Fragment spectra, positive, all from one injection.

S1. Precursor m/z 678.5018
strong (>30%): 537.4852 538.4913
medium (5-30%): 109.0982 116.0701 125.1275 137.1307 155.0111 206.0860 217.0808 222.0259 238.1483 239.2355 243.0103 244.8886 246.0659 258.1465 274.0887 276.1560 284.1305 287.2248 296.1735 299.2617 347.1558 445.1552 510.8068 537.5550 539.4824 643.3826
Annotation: Ion formula probably C36H73NO8P+. RT = 2.1 min.
Fragment ions: 116.0701 = C5H10NO2+; 137.1307 = C10H17+; 239.2355 = C16H31O+; 537.4852 = C34H65O4+

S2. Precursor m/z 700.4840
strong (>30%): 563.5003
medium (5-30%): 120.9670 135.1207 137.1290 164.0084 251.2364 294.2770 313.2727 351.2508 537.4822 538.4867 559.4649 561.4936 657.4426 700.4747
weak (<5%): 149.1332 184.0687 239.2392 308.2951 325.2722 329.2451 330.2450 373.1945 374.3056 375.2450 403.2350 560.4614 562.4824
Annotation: Precursor loses C2H8NO4P to 559.4649. Tentative formulas, best first: C36H72NNaO8P+, score 0.22. RT = 2.8 min

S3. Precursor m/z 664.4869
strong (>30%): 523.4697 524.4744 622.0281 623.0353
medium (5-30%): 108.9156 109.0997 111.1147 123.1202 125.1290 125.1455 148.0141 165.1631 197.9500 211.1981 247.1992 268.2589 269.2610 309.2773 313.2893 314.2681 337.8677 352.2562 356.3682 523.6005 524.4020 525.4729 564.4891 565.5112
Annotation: Probably PE 30:0, C35H70NO8P, as [M+H]+. RT = 3.2 min.
Fragment ions: 109.0997 = C8H13+; 148.0141 = C4H7NO3P+; 165.1631 = C12H21+; 309.2773 = C20H37O2+; 313.2893 = C23H37+; 314.2681 = C18H36NO3+; 523.4697 = C33H63O4+; 524.4020 = C27H59NO6P+

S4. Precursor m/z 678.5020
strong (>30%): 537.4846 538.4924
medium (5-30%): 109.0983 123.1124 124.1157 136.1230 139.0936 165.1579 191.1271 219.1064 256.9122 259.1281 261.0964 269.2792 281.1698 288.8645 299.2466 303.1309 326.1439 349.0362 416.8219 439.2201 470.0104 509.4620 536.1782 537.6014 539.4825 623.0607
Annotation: Likely formula C36H72NO8P ([M+H]+, ion C36H73NO8P+). RT = 3.8 min.
Fragment ions: 191.1271 = C9H19O4+; 259.1281 = C9H24O6P+; 509.4620 = C32H61O4+; 537.4846 = C34H65O4+

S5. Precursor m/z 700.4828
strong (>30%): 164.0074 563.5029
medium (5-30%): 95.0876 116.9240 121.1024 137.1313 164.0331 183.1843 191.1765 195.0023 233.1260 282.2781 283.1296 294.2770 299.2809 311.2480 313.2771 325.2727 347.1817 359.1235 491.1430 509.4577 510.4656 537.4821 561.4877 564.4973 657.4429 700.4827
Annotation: Tentatively the lipid PE 31:0 (C36H72NO8P, [M+Na]+). Another ion of the same compound would help confirm this. RT = 6.3 min.
Fragment ions: 121.1024 = C9H13+; 164.0074 = C2H8NNaO4P+; 195.0023 = C3H9NaO6P+; 282.2781 = C18H36NO+; 561.4877 = C34H66NaO4+; 563.5029 = C34H68NaO4+; 657.4429 = C34H67NaO8P+ (C2H5N lost); 700.4827 = precursor

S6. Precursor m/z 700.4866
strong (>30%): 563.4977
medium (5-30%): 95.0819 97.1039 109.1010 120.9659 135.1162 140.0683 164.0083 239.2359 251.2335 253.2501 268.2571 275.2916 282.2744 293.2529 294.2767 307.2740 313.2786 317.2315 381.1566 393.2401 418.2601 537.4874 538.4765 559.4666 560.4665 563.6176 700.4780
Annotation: Tentatively the lipid PE 31:0 (C36H72NO8P, [M+Na]+). RT = 7.3 min.
Fragment ions: 109.1010 = C8H13+; 140.0683 = C5H11NNaO2+; 164.0083 = C2H8NNaO4P+; 239.2359 = C16H31O+; 251.2335 = C15H32NaO+; 253.2501 = C17H33O+; 317.2315 = C17H33O5+; 418.2601 = C17H41NO8P+; 559.4666 = C34H64NaO4+

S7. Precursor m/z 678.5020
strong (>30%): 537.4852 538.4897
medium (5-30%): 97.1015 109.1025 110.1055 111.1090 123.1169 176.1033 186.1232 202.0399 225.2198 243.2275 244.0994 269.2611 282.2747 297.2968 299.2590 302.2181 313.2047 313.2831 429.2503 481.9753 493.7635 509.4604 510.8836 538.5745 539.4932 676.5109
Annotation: Ion formula probably C36H73NO8P+. RT = 7.6 min.
Fragment ions: 97.1015 = C7H13+; 109.1025 = C8H13+; 123.1169 = C9H15+; 225.2198 = C15H29O+; 244.0994 = C14H14NO3+; 299.2590 = C18H35O3+; 509.4604 = C32H61O4+; 537.4852 = C34H65O4+

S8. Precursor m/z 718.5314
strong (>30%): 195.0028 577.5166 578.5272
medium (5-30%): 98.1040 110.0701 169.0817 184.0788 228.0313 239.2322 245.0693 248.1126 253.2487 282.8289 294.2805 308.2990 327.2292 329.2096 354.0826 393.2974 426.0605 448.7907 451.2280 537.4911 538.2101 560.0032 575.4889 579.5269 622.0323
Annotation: Ion formula probably C39H77NO8P+. RT = 7.6 min.
Fragment ions: 294.2805 = C19H36NO+; 393.2974 = C24H41O4+; 537.4911 = C34H65O4+; 577.5166 = C37H69O4+; 578.5272 = C33H73NO4P+

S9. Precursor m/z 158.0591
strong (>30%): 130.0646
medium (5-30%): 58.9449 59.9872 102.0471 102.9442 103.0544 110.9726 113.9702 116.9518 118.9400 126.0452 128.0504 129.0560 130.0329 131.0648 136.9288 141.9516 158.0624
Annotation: Precursor loses CO to 130.0646. Tentative formulas, best first: C10H8NO+, score 0.82. If C10H8NO+: main product ions: 130.0646 C9H8N+, 128.0504 C9H6N+, 103.0544 C8H7+. RT = 9.2 min

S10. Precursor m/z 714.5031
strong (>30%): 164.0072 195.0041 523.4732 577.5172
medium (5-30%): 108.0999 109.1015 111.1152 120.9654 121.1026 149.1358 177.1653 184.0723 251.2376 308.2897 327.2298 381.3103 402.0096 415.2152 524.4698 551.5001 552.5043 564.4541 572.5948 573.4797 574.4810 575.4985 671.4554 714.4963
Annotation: Small ions: 121.1026 C9H13+, 111.1152 C8H15+. Tentative formulas, best first: C37H74NNaO8P+, score 0.36. RT = 11.2 min

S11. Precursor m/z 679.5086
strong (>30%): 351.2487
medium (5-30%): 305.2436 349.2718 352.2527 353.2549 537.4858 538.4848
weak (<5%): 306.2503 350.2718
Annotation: Ion formula probably C36H73NO8P+. The selected precursor is its M+1 isotope peak. RT = 14.9 min

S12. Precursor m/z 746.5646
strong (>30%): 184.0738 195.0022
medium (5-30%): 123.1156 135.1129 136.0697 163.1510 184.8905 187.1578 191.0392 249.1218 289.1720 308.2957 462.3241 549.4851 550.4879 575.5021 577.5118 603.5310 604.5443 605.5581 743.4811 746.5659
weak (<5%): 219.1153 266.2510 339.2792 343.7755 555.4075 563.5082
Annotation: Ion formula probably C41H81NO8P+. RT = 15.2 min.
Fragment ions: 123.1156 = C9H15+; 266.2510 = C17H32NO+; 308.2957 = C20H38NO+; 555.4075 = C28H60O8P+; 563.5082 = C36H67O4+; 575.5021 = C37H67O4+; 604.5443 = C35H75NO4P+; 605.5581 = C36H78O4P+; 746.5659 = precursor

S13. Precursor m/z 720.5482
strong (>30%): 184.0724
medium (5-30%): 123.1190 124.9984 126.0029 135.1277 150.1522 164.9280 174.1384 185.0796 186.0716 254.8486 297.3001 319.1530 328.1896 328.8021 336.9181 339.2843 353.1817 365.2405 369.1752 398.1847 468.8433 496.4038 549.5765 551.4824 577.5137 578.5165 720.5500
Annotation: Tentatively the lipid PC 31:0 (C39H79NO8P, [M]+). RT = 18.2 min.
Fragment ions: 124.9984 = C2H6O4P+; 184.0724 = C5H15NO4P+; 185.0796 = C9H13O4+; 578.5165 = C36H68NO4+; 720.5500 = precursor

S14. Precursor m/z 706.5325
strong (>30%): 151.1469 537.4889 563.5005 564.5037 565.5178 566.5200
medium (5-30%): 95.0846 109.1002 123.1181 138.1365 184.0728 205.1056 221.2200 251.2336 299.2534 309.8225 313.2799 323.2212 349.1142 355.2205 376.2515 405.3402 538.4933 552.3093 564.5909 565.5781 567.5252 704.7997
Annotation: Ion formula probably C38H77NO8P+. RT = 19.0 min.
Fragment ions: 95.0846 = C7H11+; 109.1002 = C8H13+; 123.1181 = C9H15+; 151.1469 = C11H19+; 184.0728 = C5H15NO4P+; 205.1056 = C9H17O5+; 323.2212 = C19H31O4+; 376.2515 = C22H34NO4+; 537.4889 = C34H65O4+; 565.5178 = C36H69O4+

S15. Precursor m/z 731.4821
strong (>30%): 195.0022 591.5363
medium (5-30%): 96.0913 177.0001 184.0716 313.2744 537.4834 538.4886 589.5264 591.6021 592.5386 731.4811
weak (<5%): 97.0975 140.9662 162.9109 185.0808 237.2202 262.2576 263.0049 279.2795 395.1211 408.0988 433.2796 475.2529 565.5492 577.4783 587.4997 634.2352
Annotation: Ion formula probably C37H73NaO10P+. RT = 19.3 min.
Fragment ions: 177.0001 = C3H6NaO7+; 185.0808 = C9H13O4+; 195.0022 = C3H9NaO6P+; 313.2744 = C19H37O3+; 591.5363 = C36H72NaO4+; 731.4811 = precursor

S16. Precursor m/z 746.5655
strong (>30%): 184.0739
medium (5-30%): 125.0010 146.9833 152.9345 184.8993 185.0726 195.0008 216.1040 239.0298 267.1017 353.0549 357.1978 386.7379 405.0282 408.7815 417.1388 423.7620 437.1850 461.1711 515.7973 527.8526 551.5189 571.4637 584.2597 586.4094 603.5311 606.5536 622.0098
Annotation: Ion formula probably C41H81NO8P+. RT = 19.5 min.
Fragment ions: 125.0010 = C2H6O4P+; 146.9833 = C4H4O4P+; 216.1040 = C13H14NO2+; 239.0298 = C7H12O7P+; 551.5189 = C39H67O+; 606.5536 = C35H77NO4P+

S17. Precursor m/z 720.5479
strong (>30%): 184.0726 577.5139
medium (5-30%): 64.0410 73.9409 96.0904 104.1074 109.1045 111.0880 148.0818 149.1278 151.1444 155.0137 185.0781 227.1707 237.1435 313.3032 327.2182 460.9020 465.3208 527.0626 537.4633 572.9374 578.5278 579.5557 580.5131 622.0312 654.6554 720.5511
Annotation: Tentatively the lipid PC 31:0 (C39H78NO8P, [M+H]+). RT = 19.5 min.
Fragment ions: 64.0410 = CH6NO2+; 104.1074 = C5H14NO+; 184.0726 = C5H15NO4P+; 327.2182 = C18H31O5+; 578.5278 = C33H73NO4P+; 580.5131 = C32H71NO5P+; 720.5511 = precursor

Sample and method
Mass spectrometer: maXis
Run type: blank
Study: Cave Bacteria Metabolic Profiling
